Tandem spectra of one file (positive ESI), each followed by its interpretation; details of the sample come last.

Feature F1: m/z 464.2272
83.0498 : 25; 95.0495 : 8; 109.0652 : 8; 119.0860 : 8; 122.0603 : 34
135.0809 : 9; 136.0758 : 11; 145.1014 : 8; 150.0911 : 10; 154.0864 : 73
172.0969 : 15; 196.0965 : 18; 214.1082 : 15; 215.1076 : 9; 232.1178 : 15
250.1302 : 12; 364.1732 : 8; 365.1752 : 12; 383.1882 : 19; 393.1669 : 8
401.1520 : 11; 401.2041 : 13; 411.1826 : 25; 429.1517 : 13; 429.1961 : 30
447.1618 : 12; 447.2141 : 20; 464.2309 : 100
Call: Best ion formula, uncertain: C24H34NO8+. It comes off at 6.0 min.
Fragment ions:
464.2309 C24H34NO8+ precursor
401.2041 C19H31NO8+•
365.1752 C23H25O4+ loss of CH9NO4
232.1178 C10H18NO5+
215.1076 C14H15O2+
214.1082 C10H16NO4+
196.0965 C10H14NO3+
172.0969 C8H14NO3+
154.0864 C8H12NO2+
150.0911 C9H12NO+
145.1014 C11H13+
136.0758 C8H10NO+
135.0809 C9H11O+
122.0603 C7H8NO+
119.0860 C9H11+
109.0652 C7H9O+
95.0495 C6H7O+
83.0498 C5H7O+

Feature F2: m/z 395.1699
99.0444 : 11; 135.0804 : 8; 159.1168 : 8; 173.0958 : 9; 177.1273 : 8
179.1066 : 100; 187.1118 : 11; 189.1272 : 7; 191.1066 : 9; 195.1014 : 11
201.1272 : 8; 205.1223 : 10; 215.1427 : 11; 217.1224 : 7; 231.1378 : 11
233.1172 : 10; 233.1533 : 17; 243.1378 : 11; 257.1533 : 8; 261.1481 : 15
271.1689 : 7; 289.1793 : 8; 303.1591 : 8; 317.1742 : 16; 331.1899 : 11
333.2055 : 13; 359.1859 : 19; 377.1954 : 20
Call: Best ion formula, uncertain: C20H27O8+. It comes off at 6.1 min.
Fragment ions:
303.1591 C18H23O4+ loss of C2H4O4
271.1689 C18H23O2+
261.1481 C16H21O3+
257.1533 C17H21O2+
243.1378 C16H19O2+
233.1533 C15H21O2+
233.1172 C14H17O3+
231.1378 C15H19O2+
217.1224 C14H17O2+
215.1427 C15H19O+
205.1223 C13H17O2+
201.1272 C14H17O+
195.1014 C11H15O3+
191.1066 C12H15O2+
189.1272 C13H17O+
187.1118 C13H15O+
179.1066 C11H15O2+
177.1273 C12H17O+
173.0958 C12H13O+
159.1168 C12H15+
135.0804 C9H11O+
99.0444 C5H7O2+

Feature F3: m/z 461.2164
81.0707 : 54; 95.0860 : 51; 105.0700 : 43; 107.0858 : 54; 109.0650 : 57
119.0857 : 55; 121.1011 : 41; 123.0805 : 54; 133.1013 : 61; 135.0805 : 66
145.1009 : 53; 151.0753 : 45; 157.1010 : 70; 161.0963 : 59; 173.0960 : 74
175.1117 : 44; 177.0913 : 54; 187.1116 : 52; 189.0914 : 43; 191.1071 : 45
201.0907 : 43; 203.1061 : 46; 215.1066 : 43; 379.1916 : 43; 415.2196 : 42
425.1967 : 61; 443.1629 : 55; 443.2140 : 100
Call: Best ion formula, uncertain: C25H33O8+. It comes off at 6.2 min.
Fragment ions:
425.1967 C25H29O6+ loss of 2 H2O
379.1916 C24H27O4+ loss of CH6O4
215.1066 C14H15O2+
203.1061 C13H15O2+
201.0907 C13H13O2+
191.1071 C12H15O2+
189.0914 C12H13O2+
187.1116 C13H15O+
177.0913 C11H13O2+
175.1117 C12H15O+
173.0960 C12H13O+
161.0963 C11H13O+
157.1010 C12H13+
151.0753 C9H11O2+
145.1009 C11H13+
135.0805 C9H11O+
133.1013 C10H13+
123.0805 C8H11O+
121.1011 C9H13+
119.0857 C9H11+
109.0650 C7H9O+
107.0858 C8H11+
105.0700 C8H9+
95.0860 C7H11+
81.0707 C6H9+

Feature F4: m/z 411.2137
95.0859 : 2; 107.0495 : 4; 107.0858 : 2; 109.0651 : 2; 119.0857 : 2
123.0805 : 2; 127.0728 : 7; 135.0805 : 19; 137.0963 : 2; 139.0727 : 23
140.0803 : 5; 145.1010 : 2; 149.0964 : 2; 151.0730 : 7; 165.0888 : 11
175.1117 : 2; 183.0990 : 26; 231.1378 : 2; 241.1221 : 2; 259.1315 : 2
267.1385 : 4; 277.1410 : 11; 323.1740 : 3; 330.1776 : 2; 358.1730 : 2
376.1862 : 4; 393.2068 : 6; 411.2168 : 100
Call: Ion C21H27N6O3+, likely [M+H]+ of C21H26N6O3; structure open. It comes off at 6.2 min.
Fragment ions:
411.2168 C21H27N6O3+ precursor
323.1740 C18H21N5O+•
277.1410 C12H17N6O2+
259.1315 C12H15N6O+
241.1221 C16H17O2+
231.1378 C15H19O2+
183.0990 C6H11N6O+
175.1117 C12H15O+
165.0888 C6H9N6+
149.0964 C10H13O+
145.1010 C11H13+
137.0963 C9H13O+
135.0805 C9H11O+
123.0805 C8H11O+
119.0857 C9H11+
109.0651 C7H9O+
107.0858 C8H11+
107.0495 C7H7O+
95.0859 C7H11+
Structure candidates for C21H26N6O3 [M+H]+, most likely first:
21% CC(C)(c1ccc(O)cc1)c1ccc(OCC(O)CNc2nc(N)nc(N)n2)cc1 (in silico)
79% none of these

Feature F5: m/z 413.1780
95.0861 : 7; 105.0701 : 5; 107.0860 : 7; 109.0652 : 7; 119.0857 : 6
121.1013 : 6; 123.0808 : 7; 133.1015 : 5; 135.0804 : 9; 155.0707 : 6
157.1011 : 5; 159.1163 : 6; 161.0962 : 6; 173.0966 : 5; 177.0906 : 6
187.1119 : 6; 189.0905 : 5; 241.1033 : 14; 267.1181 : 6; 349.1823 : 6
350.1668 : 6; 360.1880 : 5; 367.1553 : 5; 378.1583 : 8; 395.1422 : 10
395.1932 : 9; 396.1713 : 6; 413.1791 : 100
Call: Ion C18H30NaO9+, likely [M+Na]+ of C18H30O9; structure open. This scan alone may not settle the call. It comes off at 6.4 min.
Fragment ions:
413.1791 C18H30NaO9+ precursor
189.0905 C12H13O2+
187.1119 C13H15O+
177.0906 C11H13O2+
173.0966 C12H13O+
161.0962 C11H13O+
159.1163 C12H15+
157.1011 C12H13+
155.0707 C8H11O3+
135.0804 C9H11O+
133.1015 C10H13+
123.0808 C8H11O+
121.1013 C9H13+
119.0857 C9H11+
109.0652 C7H9O+
107.0860 C8H11+
105.0701 C8H9+
95.0861 C7H11+

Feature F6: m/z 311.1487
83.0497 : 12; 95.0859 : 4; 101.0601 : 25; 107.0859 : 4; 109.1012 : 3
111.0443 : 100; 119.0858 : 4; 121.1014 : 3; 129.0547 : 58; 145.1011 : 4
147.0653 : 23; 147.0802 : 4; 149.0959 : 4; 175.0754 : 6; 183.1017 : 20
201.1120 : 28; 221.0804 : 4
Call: Ion formula C16H23O6+; adduct and structure open. This scan alone may not settle the call. It comes off at 6.4 min.
Fragment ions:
201.1120 C10H17O4+
183.1017 C10H15O3+
175.0754 C11H11O2+
147.0653 C6H11O4+
129.0547 C6H9O3+
111.0443 C6H7O2+
107.0859 C8H11+
101.0601 C5H9O2+
83.0497 C5H7O+

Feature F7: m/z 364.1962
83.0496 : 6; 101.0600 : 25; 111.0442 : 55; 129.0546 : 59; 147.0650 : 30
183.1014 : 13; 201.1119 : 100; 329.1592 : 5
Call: Tentatively 6-[4-(5-carboxypentanoyloxy)butoxy]-6-oxohexanoic acid, O=C(O)CCCCC(=O)OCCCCOC(=O)CCCCC(=O)O (C16H26O8, [M+NH4]+). It comes off at 6.4 min.
Fragment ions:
329.1592 C16H25O7+ loss of H2O + NH3
201.1119 C10H17O4+
183.1014 C10H15O3+
147.0650 C6H11O4+
129.0546 C6H9O3+
111.0442 C6H7O2+
101.0600 C5H9O2+
83.0496 C5H7O+
Structure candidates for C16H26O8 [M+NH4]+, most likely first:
63% 6-[4-(5-carboxypentanoyloxy)butoxy]-6-oxohexanoic acid, O=C(O)CCCCC(=O)OCCCCOC(=O)CCCCC(=O)O
15% 6-[3-(5-carboxypentanoyloxy)butoxy]-6-oxohexanoic acid, CC(CCOC(=O)CCCCC(=O)O)OC(=O)CCCCC(=O)O
22% none of these

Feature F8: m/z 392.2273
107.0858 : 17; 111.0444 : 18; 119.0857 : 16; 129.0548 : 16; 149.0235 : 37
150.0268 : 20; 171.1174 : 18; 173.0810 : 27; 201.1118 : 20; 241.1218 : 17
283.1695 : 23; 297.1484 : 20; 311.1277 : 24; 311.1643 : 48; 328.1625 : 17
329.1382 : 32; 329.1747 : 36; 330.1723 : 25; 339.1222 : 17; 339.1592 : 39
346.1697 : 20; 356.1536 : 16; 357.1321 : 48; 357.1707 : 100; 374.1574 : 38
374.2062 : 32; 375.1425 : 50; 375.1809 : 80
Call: Best ion formula, uncertain: C18H34NO8+. This scan alone may not settle the call. Some main peaks are unassigned, so the spectrum may be mixed. It comes off at 6.4 min.

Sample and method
Source given for the study: environmental samples
Instrument: Q Exactive
Preparation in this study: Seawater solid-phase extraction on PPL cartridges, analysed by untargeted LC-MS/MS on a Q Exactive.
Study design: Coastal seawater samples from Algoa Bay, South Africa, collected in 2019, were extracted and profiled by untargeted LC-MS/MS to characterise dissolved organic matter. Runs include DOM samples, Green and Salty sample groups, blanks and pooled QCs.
Material: coastal sea water DOM
Extract: PPL solid-phase extraction
Project: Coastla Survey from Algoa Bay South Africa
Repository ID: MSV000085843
